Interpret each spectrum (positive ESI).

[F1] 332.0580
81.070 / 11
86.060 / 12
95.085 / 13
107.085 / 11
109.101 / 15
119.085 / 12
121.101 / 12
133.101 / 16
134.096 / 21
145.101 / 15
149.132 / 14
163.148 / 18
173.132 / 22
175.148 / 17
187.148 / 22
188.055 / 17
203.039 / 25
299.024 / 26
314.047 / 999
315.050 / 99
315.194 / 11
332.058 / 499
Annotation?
Candidate ion formulas, none certain: C10H15NNaO10+, score 0.64; C16H14NO5S+, score 0.36. Top candidate: [M+Na]+ of C10H15NO10. Neutral losses: H2O to 314.047. Elutes at 4.6 min.

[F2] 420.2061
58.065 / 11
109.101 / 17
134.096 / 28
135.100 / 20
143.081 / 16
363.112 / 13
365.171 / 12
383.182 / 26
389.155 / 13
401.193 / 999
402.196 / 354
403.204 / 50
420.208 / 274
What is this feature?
Likely formula C21H32O7 ([M+Na]+, ion C21H32NaO7+). What was isolated is the M+1 isotope of that ion. Elutes at 4.7 min.

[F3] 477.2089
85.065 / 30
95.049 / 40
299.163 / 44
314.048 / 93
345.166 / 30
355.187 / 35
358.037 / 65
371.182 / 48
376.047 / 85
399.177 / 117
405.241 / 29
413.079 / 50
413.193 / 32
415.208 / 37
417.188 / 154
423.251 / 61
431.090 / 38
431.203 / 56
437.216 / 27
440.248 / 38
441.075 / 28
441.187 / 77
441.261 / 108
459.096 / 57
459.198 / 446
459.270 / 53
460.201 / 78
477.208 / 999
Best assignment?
Candidate ion formulas, none certain: C23H34NaO9+, score 0.64; C29H33O4S+, score 0.28. Top candidate: [M+Na]+ of C23H34O9. If C23H34NaO9+: fragments: 459.198 C23H32NaO8+, 437.216 C23H33O8+, 431.203 C22H32NaO7+, 417.188 C21H30NaO7+, 415.208 C22H32NaO6+, 413.193 C22H30NaO6+, 399.177 C21H28NaO6+, 371.182 C20H28NaO5+, 355.187 C20H28NaO4+, 345.166 C18H26NaO5+, 299.163 C19H23O3+, 95.049 C6H7O+, 85.065 C5H9O+. Neutral losses: H2O to 459.198, 2 H2O to 441.187, CH2O2 to 431.203, C2H4O2 to 417.188. Elutes at 4.7 min.

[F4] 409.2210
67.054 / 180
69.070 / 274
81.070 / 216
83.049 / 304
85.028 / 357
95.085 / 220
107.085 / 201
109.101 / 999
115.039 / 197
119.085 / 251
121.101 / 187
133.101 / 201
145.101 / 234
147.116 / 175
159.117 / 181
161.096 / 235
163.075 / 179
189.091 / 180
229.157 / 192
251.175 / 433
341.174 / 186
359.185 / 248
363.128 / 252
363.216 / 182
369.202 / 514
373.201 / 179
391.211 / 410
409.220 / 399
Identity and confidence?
Likely formula C22H32O7 ([M+H]+, ion C22H33O7+). Elutes at 4.7 min.
Assigned peaks: m/z 67.054 C5H7+ | m/z 69.070 C5H9+ | m/z 81.070 C6H9+ | m/z 83.049 C5H7O+ | m/z 85.028 C4H5O2+ | m/z 95.085 C7H11+ | m/z 107.085 C8H11+ | m/z 109.101 C8H13+ | m/z 115.039 C5H7O3+ | m/z 119.085 C9H11+ | m/z 133.101 C10H13+ | m/z 145.101 C11H13+ | m/z 147.116 C11H15+ | m/z 159.117 C12H15+ | m/z 161.096 C11H13O+ | m/z 163.075 C10H11O2+ | m/z 189.091 C12H13O2+ | m/z 341.174 C21H25O4+ (loss of CH8O3) | m/z 359.185 C21H27O5+ (loss of CH6O2) | m/z 363.216 C21H31O5+ (loss of CH2O2) | m/z 373.201 C22H29O5+ (loss of 2 H2O) | m/z 391.211 C22H31O6+ (loss of H2O) | m/z 409.220 precursor

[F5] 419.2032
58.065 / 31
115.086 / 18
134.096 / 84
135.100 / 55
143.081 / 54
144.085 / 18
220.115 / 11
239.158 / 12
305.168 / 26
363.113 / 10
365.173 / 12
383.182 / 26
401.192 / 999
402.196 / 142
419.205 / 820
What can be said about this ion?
Likely formula C21H32O7 ([M+Na]+, ion C21H32NaO7+). Elutes at 4.7 min.
Assigned peaks: m/z 401.192 C21H30NaO6+ (loss of H2O) | m/z 419.205 precursor

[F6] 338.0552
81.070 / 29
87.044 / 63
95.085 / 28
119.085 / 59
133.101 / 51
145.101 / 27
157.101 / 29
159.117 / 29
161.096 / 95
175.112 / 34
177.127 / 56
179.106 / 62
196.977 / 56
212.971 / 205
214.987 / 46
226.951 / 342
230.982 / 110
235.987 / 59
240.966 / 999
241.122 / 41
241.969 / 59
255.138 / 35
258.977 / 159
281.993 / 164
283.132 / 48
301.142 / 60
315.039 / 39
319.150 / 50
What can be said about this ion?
Likely inorganic or metal-containing ion. Elutes at 4.7 min.

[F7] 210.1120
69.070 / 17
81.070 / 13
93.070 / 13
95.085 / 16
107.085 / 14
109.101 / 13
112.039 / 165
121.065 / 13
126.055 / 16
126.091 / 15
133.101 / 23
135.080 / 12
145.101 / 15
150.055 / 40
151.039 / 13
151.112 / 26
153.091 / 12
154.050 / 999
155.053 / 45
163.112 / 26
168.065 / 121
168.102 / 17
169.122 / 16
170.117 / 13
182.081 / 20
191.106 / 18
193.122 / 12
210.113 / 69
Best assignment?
Likely formula C11H15NO3 ([M+H]+, ion C11H16NO3+). Elutes at 4.7 min.
Assigned peaks: m/z 112.039 C5H6NO2+ (loss of C6H10O) | m/z 154.050 C7H8NO3+ (loss of C4H8) | m/z 168.065 C8H10NO3+ (loss of C3H6) | m/z 210.113 precursor

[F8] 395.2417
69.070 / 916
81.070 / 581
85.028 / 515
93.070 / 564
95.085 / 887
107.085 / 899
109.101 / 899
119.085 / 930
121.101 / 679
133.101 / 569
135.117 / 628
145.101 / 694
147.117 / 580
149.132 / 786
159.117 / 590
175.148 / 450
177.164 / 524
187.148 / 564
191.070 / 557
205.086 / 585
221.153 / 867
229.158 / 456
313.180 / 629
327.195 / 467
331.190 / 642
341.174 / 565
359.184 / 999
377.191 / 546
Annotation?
Likely formula C22H34O6 ([M+H]+, ion C22H35O6+). This scan alone may not settle the call. Elutes at 4.7 min.
Assigned peaks: m/z 69.070 C5H9+ | m/z 81.070 C6H9+ | m/z 85.028 C4H5O2+ | m/z 93.070 C7H9+ | m/z 95.085 C7H11+ | m/z 107.085 C8H11+ | m/z 109.101 C8H13+ | m/z 119.085 C9H11+ | m/z 133.101 C10H13+ | m/z 135.117 C10H15+ | m/z 145.101 C11H13+ | m/z 147.117 C11H15+ | m/z 149.132 C11H17+ | m/z 159.117 C12H15+ | m/z 175.148 C13H19+ | m/z 177.164 C13H21+ | m/z 187.148 C14H19+ | m/z 191.070 C11H11O3+ | m/z 205.086 C12H13O3+ (loss of C10H22O3) | m/z 221.153 C14H21O2+ (loss of C8H14O4) | m/z 229.158 C16H21O+ (loss of C6H14O5) | m/z 313.180 C20H25O3+ (loss of C2H10O3) | m/z 327.195 C21H27O3+ (loss of CH8O3) | m/z 331.190 C20H27O4+ (loss of C2H8O2)

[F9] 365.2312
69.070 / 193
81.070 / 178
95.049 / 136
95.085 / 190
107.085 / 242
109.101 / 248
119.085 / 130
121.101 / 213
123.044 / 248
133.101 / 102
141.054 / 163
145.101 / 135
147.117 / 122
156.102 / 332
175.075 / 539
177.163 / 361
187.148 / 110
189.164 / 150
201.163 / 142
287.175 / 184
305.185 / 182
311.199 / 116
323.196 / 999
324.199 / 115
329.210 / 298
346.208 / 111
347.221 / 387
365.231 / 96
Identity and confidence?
Likely formula C21H32O5 ([M+H]+, ion C21H33O5+). Elutes at 4.7 min.
Assigned peaks: m/z 69.070 C5H9+ | m/z 81.070 C6H9+ | m/z 95.049 C6H7O+ | m/z 95.085 C7H11+ | m/z 107.085 C8H11+ | m/z 109.101 C8H13+ | m/z 119.085 C9H11+ | m/z 123.044 C7H7O2+ | m/z 133.101 C10H13+ | m/z 141.054 C7H9O3+ | m/z 145.101 C11H13+ | m/z 147.117 C11H15+ | m/z 175.075 C11H11O2+ (loss of C10H22O3) | m/z 177.163 C13H21+ (loss of C8H12O5) | m/z 187.148 C14H19+ (loss of C7H14O5) | m/z 189.164 C14H21+ (loss of C7H12O5) | m/z 201.163 C15H21+ (loss of C6H12O5) | m/z 311.199 C21H27O2+ (loss of 3 H2O) | m/z 329.210 C21H29O3+ (loss of 2 H2O) | m/z 347.221 C21H31O4+ (loss of H2O) | m/z 365.231 precursor

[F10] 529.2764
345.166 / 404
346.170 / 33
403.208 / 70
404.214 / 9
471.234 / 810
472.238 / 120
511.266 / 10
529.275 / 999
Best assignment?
Likely formula C28H42O8 ([M+Na]+, ion C28H42NaO8+). Elutes at 4.7 min.
Assigned peaks: m/z 345.166 C18H26NaO5+ (loss of C10H16O3) | m/z 403.208 C21H32NaO6+ (loss of C7H10O2) | m/z 471.234 C25H36NaO7+ (loss of C3H6O) | m/z 529.275 precursor

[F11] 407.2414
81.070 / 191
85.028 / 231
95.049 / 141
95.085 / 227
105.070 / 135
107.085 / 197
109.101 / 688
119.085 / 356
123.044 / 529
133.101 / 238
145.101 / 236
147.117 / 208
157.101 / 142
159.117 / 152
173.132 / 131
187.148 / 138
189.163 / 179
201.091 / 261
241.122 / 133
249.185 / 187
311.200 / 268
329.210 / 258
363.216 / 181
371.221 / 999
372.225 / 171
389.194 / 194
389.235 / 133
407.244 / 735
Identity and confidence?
Likely formula C23H34O6 ([M+H]+, ion C23H35O6+). Elutes at 4.7 min.
Assigned peaks: m/z 81.070 C6H9+ | m/z 85.028 C4H5O2+ | m/z 95.049 C6H7O+ | m/z 95.085 C7H11+ | m/z 105.070 C8H9+ | m/z 107.085 C8H11+ | m/z 109.101 C8H13+ | m/z 119.085 C9H11+ | m/z 123.044 C7H7O2+ | m/z 133.101 C10H13+ | m/z 145.101 C11H13+ | m/z 147.117 C11H15+ | m/z 157.101 C12H13+ | m/z 159.117 C12H15+ | m/z 173.132 C13H17+ | m/z 187.148 C14H19+ | m/z 189.163 C14H21+ | m/z 201.091 C13H13O2+ | m/z 249.185 C16H25O2+ (loss of C7H10O4) | m/z 311.200 C21H27O2+ (loss of C2H8O4) | m/z 329.210 C21H29O3+ (loss of C2H6O3) | m/z 363.216 C21H31O5+ (loss of C2H4O) | m/z 371.221 C23H31O4+ (loss of 2 H2O) | m/z 407.244 precursor

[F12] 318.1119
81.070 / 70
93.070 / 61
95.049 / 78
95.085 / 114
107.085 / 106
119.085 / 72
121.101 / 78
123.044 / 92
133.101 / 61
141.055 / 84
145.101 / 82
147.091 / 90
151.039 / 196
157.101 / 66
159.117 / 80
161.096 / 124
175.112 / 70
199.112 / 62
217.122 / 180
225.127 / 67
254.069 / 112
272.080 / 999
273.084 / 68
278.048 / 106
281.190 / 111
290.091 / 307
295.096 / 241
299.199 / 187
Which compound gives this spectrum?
Fragments with one fitting formula: 159.117 C12H15+, 147.091 C9H11N2+, 145.101 C11H13+, 141.055 C7H9O3+, 133.101 C10H13+, 123.044 C7H7O2+, 119.085 C9H11+, 107.085 C8H11+, 95.085 C7H11+, 95.049 C6H7O+, 93.070 C7H9+, 81.070 C6H9+. Elutes at 4.8 min.

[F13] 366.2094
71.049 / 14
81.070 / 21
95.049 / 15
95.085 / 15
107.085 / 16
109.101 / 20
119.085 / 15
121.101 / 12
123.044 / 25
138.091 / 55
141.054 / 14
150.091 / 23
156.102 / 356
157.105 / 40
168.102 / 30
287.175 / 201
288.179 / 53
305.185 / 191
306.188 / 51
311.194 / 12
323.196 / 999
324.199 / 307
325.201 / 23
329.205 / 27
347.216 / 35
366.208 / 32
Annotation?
Fragments with one fitting formula: 156.102 C8H14NO2+, 138.091 C8H12NO+. Elutes at 4.8 min.

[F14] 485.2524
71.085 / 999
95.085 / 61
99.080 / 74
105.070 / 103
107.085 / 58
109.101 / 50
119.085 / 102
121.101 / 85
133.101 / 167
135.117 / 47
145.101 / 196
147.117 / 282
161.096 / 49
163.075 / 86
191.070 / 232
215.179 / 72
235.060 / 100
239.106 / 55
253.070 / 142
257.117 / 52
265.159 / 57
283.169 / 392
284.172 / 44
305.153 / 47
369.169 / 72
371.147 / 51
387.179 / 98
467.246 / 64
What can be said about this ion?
Best ion formula, uncertain: C28H37O7+. Elutes at 4.8 min.
Assigned peaks: m/z 71.085 C5H11+ | m/z 95.085 C7H11+ | m/z 99.080 C6H11O+ | m/z 105.070 C8H9+ | m/z 107.085 C8H11+ | m/z 109.101 C8H13+ | m/z 119.085 C9H11+ | m/z 133.101 C10H13+ | m/z 135.117 C10H15+ | m/z 145.101 C11H13+ | m/z 147.117 C11H15+ | m/z 161.096 C11H13O+ | m/z 163.075 C10H11O2+ | m/z 191.070 C11H11O3+ | m/z 215.179 C16H23+ | m/z 235.060 C12H11O5+ | m/z 239.106 C16H15O2+ | m/z 253.070 C12H13O6+ | m/z 257.117 C16H17O3+ | m/z 283.169 C19H23O2+ | m/z 305.153 C21H21O2+ (loss of C7H16O5) | m/z 369.169 C22H25O5+ (loss of C6H12O2) | m/z 387.179 C22H27O6+ (loss of C6H10O)

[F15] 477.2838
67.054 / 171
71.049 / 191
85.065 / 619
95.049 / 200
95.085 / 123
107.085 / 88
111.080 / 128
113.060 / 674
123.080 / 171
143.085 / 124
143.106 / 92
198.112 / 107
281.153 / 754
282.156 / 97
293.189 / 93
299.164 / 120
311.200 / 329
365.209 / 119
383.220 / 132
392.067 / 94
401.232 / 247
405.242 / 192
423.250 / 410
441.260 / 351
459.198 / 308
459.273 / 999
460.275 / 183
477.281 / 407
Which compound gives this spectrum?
Likely formula C27H40O7 ([M+H]+, ion C27H41O7+). Elutes at 4.8 min.
Assigned peaks: m/z 67.054 C5H7+ | m/z 71.049 C4H7O+ | m/z 85.065 C5H9O+ | m/z 95.049 C6H7O+ | m/z 95.085 C7H11+ | m/z 107.085 C8H11+ | m/z 111.080 C7H11O+ | m/z 113.060 C6H9O2+ | m/z 123.080 C8H11O+ | m/z 143.085 C11H11+ | m/z 143.106 C8H15O2+ | m/z 299.164 C19H23O3+ (loss of C8H18O4) | m/z 311.200 C21H27O2+ (loss of C6H14O5) | m/z 365.209 C24H29O3+ (loss of C3H12O4) | m/z 383.220 C24H31O4+ (loss of C3H10O3) | m/z 401.232 C24H33O5+ (loss of C3H8O2) | m/z 405.242 C27H33O3+ (loss of H8O4) | m/z 459.273 C27H39O6+ (loss of H2O) | m/z 477.281 precursor

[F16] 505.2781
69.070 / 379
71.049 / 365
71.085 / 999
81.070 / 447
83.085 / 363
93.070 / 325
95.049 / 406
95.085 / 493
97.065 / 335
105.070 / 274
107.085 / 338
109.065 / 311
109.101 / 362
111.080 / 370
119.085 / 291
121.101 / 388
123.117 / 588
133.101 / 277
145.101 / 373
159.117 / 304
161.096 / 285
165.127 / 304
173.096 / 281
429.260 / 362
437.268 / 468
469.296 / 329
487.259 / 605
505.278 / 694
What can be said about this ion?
Best ion formula, uncertain: C28H41O8+. Elutes at 4.8 min.
Assigned peaks: m/z 69.070 C5H9+ | m/z 71.049 C4H7O+ | m/z 71.085 C5H11+ | m/z 81.070 C6H9+ | m/z 83.085 C6H11+ | m/z 93.070 C7H9+ | m/z 95.049 C6H7O+ | m/z 95.085 C7H11+ | m/z 97.065 C6H9O+ | m/z 105.070 C8H9+ | m/z 107.085 C8H11+ | m/z 109.065 C7H9O+ | m/z 109.101 C8H13+ | m/z 111.080 C7H11O+ | m/z 119.085 C9H11+ | m/z 123.117 C9H15+ | m/z 133.101 C10H13+ | m/z 145.101 C11H13+ | m/z 159.117 C12H15+ | m/z 161.096 C11H13O+ | m/z 165.127 C11H17O+ | m/z 173.096 C12H13O+ | m/z 505.278 precursor

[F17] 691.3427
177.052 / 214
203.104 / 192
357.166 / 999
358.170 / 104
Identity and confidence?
Best ion formula, uncertain: C38H52NaO10+. Another ion of the same compound would help confirm this. Elutes at 4.8 min.
Assigned peaks: m/z 177.052 C8H10NaO3+ | m/z 203.104 C11H16NaO2+ | m/z 357.166 C19H26NaO5+

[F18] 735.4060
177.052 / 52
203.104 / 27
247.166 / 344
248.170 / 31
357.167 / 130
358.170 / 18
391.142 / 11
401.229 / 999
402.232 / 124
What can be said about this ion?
Likely formula C41H60O10 ([M+Na]+, ion C41H60NaO10+). Another ion of the same compound would help confirm this. Elutes at 4.8 min.
Assigned peaks: m/z 177.052 C8H10NaO3+ | m/z 247.166 C14H24NaO2+ | m/z 357.167 C19H26NaO5+ | m/z 401.229 C22H34NaO5+

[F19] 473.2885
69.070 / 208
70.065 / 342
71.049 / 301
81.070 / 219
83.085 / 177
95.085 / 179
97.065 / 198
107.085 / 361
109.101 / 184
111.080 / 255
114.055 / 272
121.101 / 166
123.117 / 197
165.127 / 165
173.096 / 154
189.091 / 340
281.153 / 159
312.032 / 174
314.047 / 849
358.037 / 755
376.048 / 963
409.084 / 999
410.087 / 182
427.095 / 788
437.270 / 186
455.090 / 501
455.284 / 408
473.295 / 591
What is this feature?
Fragments with one fitting formula: 165.127 C11H17O+, 123.117 C9H15+, 114.055 C5H8NO2+, 111.080 C7H11O+, 109.101 C8H13+, 107.085 C8H11+, 97.065 C6H9O+, 95.085 C7H11+, 83.085 C6H11+, 81.070 C6H9+, 71.049 C4H7O+, 70.065 C4H8N+, 69.070 C5H9+. Elutes at 4.8 min.

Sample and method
Sample origin: Alternaria
Mass spectrometer: Q Exactive
Material: fungal culture extract
Method: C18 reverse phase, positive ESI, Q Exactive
Time: 3 weeks
Extract: ethyl acetate
Dataset: Chemical and Genetic Fungal Diversity
